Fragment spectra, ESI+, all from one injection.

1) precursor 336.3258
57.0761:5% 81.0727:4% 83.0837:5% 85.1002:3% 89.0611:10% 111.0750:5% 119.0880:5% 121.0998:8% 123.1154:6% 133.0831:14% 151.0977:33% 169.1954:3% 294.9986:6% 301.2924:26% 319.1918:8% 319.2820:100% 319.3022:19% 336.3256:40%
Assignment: Tentative composition C22H42NO+. A better scan would help confirm this. Retention time: 1.9 min.

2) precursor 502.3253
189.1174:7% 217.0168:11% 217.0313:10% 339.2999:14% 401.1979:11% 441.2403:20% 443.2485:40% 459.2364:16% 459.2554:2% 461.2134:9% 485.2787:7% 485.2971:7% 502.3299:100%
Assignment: Tentative composition C24H50NNaO6P+. A better scan would help confirm this. Retention time: 2.0 min.

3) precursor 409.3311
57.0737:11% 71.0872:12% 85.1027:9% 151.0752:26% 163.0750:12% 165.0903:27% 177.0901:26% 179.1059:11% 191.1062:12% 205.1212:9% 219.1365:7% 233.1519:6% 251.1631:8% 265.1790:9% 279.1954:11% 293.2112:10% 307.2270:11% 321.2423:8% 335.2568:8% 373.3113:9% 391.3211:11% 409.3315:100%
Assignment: Tentative composition C25H45O4+. A better scan would help confirm this. Retention time: 2.0 min.
Annotated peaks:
- m/z 151.0752 C9H11O2+
- m/z 163.0750 C10H11O2+
- m/z 165.0903 C10H13O2+
- m/z 177.0901 C11H13O2+
- m/z 179.1059 C11H15O2+
- m/z 191.1062 C12H15O2+
- m/z 251.1631 C15H23O3+
- m/z 265.1790 C16H25O3+
- m/z 279.1954 C17H27O3+
- m/z 293.2112 C18H29O3+
- m/z 307.2270 C19H31O3+
- m/z 321.2423 C20H33O3+
- m/z 335.2568 C21H35O3+
- m/z 373.3113 C25H41O2+
- m/z 391.3211 C25H43O3+
- m/z 409.3315 C25H45O4+ (precursor)

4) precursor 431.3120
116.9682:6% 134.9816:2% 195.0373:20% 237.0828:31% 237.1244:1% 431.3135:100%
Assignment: Tentative composition C25H44NaO4+. Another ion of the same compound would help confirm this. Retention time: 2.1 min.

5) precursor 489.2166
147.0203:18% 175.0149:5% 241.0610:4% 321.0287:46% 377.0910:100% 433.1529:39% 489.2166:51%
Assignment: Tentative composition C23H39O7P2+. Another ion of the same compound would help confirm this. Retention time: 2.2 min.
Annotated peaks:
- m/z 147.0203 C5H8O3P+
- m/z 175.0149 C6H8O4P+
- m/z 321.0287 C11H15O7P2+
- m/z 377.0910 C15H23O7P2+
- m/z 433.1529 C19H31O7P2+
- m/z 489.2166 C23H39O7P2+ (precursor)

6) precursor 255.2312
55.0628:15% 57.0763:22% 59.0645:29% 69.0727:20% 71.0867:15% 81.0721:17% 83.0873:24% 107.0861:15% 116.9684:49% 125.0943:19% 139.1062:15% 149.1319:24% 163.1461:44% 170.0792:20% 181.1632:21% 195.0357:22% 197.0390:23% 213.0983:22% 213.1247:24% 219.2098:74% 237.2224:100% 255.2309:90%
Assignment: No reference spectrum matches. No confident formula. Losses from the precursor: 2 H2O to 219.2098. Retention time: 2.2 min.

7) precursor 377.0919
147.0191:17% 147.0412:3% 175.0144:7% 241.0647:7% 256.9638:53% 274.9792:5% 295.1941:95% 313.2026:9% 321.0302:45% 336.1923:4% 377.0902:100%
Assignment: Reads as iron adduct ion (FeC17H23NO5+). A better scan would help confirm this. Retention time: 2.2 min.

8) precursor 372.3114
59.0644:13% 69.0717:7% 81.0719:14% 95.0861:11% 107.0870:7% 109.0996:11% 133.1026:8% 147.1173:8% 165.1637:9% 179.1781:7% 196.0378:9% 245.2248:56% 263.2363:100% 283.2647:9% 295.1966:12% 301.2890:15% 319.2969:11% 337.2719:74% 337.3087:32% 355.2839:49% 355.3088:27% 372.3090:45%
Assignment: Tentative composition C21H42NO4+. A better scan would help confirm this. Retention time: 2.3 min.

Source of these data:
Source given for the study: Homo sapiens/Rattus norvegicus
Method: QTOF positive mode
Title: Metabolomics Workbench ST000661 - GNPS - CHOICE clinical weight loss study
